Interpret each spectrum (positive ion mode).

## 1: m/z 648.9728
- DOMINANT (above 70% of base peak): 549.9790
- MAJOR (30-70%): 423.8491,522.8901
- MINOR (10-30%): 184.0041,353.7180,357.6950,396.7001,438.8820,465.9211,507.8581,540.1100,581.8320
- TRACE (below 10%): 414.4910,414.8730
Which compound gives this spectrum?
Reads as inorganic or metal-containing ion. Eluted at 43.8 min.

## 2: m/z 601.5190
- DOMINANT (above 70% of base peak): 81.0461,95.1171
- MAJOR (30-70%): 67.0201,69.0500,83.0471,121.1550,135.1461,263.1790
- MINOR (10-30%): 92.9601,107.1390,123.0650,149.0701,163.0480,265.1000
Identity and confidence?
The ion is C39H69O4+. This scan alone may not settle the call. Eluted at 43.8 min.

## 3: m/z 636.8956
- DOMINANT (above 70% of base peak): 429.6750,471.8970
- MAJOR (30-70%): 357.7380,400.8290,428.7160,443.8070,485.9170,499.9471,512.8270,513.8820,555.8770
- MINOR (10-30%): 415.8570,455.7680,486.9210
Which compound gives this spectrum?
Reads as inorganic or metal-containing ion. Eluted at 43.8 min.

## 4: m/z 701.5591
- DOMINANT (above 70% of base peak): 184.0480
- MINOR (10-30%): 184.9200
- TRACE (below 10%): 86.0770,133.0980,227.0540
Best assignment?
Best ion formula, uncertain: C39H78N2O6P+. Eluted at 43.8 min.

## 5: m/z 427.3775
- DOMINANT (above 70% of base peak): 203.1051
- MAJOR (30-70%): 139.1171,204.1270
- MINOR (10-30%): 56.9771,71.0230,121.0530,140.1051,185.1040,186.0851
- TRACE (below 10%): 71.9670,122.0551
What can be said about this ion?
The ion is C26H51O4+. This scan alone may not settle the call. Some main peaks are unassigned, so the spectrum may be mixed. Eluted at 43.8 min.

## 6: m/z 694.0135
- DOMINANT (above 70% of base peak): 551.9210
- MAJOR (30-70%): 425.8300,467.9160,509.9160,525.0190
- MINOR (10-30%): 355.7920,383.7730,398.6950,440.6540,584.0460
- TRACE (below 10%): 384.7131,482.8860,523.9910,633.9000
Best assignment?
Reads as inorganic or metal-containing ion. Eluted at 43.8 min.

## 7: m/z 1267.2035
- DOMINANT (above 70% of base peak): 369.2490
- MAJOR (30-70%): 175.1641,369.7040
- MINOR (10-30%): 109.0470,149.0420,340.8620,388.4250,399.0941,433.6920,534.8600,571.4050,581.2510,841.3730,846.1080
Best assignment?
Best ion formula, uncertain: C86H156NO4+. This ion alone may not settle the call. Some main peaks are unassigned, so the spectrum may be mixed. Eluted at 43.8 min.

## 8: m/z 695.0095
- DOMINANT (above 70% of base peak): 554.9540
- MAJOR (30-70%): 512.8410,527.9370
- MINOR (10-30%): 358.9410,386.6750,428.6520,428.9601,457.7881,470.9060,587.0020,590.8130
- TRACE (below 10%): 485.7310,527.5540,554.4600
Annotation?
Reads as inorganic or metal-containing ion. Eluted at 43.8 min.

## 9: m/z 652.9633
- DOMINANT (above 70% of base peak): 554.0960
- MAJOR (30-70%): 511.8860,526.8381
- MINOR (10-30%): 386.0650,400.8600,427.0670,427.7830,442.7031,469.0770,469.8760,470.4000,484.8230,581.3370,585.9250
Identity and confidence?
Reads as inorganic or metal-containing ion. This scan alone may not settle the call. Eluted at 43.8 min.

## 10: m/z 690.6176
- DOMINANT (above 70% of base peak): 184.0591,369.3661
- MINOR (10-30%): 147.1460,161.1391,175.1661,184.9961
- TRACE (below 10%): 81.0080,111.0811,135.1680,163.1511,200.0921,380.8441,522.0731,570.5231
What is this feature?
Best ion formula, uncertain: C47H80NO2+. This scan alone may not settle the call. Some main peaks are unassigned, so the spectrum may be mixed. Eluted at 43.8 min.

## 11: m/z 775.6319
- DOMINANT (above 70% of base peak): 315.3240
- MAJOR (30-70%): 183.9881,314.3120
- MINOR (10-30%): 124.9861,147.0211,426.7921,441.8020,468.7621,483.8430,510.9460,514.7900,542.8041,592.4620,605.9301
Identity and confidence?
Best ion formula, uncertain: C43H88N2O7P+. Eluted at 43.8 min.

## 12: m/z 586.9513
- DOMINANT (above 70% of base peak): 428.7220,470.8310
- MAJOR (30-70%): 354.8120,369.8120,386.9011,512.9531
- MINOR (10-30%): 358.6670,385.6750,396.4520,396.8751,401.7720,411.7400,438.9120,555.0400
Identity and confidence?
Reads as inorganic or metal-containing ion. Eluted at 43.8 min.

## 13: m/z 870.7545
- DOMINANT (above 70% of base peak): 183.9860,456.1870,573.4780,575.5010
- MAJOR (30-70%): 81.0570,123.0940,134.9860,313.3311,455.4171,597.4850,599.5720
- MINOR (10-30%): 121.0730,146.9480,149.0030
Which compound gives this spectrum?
The ion is C55H100NO6+. Eluted at 43.8 min.

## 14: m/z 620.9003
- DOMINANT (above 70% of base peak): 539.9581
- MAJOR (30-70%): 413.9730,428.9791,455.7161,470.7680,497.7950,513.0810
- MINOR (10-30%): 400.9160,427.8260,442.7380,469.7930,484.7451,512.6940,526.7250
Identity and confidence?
Reads as inorganic or metal-containing ion. Eluted at 43.8 min.

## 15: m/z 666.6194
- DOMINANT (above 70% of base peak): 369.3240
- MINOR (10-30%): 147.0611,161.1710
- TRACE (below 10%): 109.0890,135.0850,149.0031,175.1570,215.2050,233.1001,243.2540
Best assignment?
The ion is C45H80NO2+. This scan alone may not settle the call. Some main peaks are unassigned, so the spectrum may be mixed. Eluted at 43.8 min.

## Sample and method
Source: Homo sapiens
MS platform: Orbitrap Eclipse
Sample: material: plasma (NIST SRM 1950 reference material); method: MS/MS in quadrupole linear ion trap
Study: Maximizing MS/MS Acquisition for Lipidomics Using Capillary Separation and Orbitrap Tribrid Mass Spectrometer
Tags: lipidomics, nanoLC, tribrid instrument
